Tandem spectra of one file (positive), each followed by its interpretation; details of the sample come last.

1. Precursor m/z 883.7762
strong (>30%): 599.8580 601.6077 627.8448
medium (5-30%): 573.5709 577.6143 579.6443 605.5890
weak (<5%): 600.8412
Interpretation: Ion formula C55H104NaO6+; adduct and structure open. A better scan would help confirm this. Some main peaks are unassigned, so the spectrum may be mixed. Retention 28.7 min.

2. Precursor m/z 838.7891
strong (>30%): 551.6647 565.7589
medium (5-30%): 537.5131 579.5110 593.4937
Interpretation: Best ion formula, uncertain: C52H104NO6+. Retention 28.4 min.

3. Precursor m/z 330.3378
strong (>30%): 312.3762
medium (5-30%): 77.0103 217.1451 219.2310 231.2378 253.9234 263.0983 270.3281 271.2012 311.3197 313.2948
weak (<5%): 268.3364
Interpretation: Best ion formula, uncertain: C20H44NO2+. Some main peaks are unassigned, so the spectrum may be mixed. Retention 28.4 min.

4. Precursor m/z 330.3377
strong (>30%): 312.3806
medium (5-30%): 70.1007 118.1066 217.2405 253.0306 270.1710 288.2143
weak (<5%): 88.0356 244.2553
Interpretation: Best ion formula, uncertain: C20H44NO2+. Some main peaks are unassigned, so the spectrum may be mixed. Retention 28.6 min.

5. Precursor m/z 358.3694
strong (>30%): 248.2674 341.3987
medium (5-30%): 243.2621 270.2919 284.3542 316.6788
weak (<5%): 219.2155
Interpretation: Best ion formula, uncertain: C22H48NO2+. Retention 28.8 min.

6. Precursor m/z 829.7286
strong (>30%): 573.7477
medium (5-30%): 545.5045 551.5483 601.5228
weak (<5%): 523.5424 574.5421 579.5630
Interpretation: Ion formula C51H98NaO6+; adduct and structure open. A better scan would help confirm this. Some main peaks are unassigned, so the spectrum may be mixed. Retention 28.3 min.

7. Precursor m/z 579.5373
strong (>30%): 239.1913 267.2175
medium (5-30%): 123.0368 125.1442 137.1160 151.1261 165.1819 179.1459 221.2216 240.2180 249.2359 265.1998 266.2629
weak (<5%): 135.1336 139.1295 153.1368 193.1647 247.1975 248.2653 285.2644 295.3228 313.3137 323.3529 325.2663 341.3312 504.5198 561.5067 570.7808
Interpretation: Ion formula C37H71O4+; adduct and structure open. A better scan would help confirm this. Some main peaks are unassigned, so the spectrum may be mixed. Retention 28.8 min.

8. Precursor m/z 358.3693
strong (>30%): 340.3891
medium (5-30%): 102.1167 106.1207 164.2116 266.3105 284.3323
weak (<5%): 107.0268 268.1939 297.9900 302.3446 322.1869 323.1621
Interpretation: Best ion formula, uncertain: C22H48NO2+. Retention 28.6 min.

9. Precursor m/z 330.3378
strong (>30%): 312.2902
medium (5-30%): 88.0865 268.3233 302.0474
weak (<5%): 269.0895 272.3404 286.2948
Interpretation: Best ion formula, uncertain: C20H44NO2+. Some main peaks are unassigned, so the spectrum may be mixed. Retention 28.5 min.

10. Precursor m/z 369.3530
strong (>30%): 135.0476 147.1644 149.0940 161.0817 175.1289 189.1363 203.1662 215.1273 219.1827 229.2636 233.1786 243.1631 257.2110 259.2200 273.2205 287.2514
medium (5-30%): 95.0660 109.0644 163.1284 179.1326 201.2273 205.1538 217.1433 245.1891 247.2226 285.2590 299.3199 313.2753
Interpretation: Ion formula C27H45+; adduct and structure open. A better scan would help confirm this. Some main peaks are unassigned, so the spectrum may be mixed. Retention 28.6 min.

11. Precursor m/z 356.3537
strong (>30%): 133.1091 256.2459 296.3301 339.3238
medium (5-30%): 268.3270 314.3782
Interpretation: Best ion formula, uncertain: C22H46NO2+. Retention 28.7 min.

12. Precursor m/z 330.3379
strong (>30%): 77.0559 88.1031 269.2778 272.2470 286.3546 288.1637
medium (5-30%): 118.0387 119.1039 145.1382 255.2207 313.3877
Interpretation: Best ion formula, uncertain: C20H44NO2+. Some main peaks are unassigned, so the spectrum may be mixed. Retention 28.8 min.

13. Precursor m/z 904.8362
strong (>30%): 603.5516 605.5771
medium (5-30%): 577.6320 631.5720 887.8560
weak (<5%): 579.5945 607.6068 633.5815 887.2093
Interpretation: Ion formula C57H110NO6+; adduct and structure open. Likely class: Glycerolipids. A better scan would help confirm this. (p = 0.98). Retention 28.7 min.
Annotated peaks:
577.6320 C40H81O+

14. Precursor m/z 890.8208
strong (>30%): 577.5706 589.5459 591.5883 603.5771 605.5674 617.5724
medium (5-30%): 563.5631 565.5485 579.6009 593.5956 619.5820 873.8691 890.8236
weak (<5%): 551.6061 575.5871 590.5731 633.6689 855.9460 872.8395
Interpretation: Best ion formula, uncertain: C56H108NO6+. Retention 28.6 min.

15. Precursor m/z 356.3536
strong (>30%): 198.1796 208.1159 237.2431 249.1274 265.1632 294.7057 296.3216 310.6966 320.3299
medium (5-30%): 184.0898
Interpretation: Best ion formula, uncertain: C22H46NO2+. Some main peaks are unassigned, so the spectrum may be mixed. Retention 28.6 min.

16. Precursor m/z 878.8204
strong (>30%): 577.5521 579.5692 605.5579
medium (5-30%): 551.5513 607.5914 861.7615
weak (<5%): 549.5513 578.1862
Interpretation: Best ion formula, uncertain: C55H108NO6+. Retention 28.8 min.

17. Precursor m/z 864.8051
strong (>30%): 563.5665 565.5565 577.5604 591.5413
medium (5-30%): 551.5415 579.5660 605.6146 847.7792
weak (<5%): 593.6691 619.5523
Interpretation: Best ion formula, uncertain: C54H106NO6+. Retention 28.5 min.

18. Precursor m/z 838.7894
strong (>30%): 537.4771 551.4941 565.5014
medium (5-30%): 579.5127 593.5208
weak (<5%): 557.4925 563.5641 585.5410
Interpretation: Ion formula C52H104NO6+; adduct and structure open. Retention 28.6 min.

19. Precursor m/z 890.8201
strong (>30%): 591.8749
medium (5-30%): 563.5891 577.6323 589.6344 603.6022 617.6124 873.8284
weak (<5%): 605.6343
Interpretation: Best ion formula, uncertain: C56H108NO6+. A better scan would help confirm this. Some main peaks are unassigned, so the spectrum may be mixed. Retention 28.4 min.

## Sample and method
Sample origin: Homo sapiens
Acquired on: LTQ Orbitrap Velos
Sample metadata: material: cells; time: 48 h; treatment: viral protein S plasmid; strain: HEK293T
Title: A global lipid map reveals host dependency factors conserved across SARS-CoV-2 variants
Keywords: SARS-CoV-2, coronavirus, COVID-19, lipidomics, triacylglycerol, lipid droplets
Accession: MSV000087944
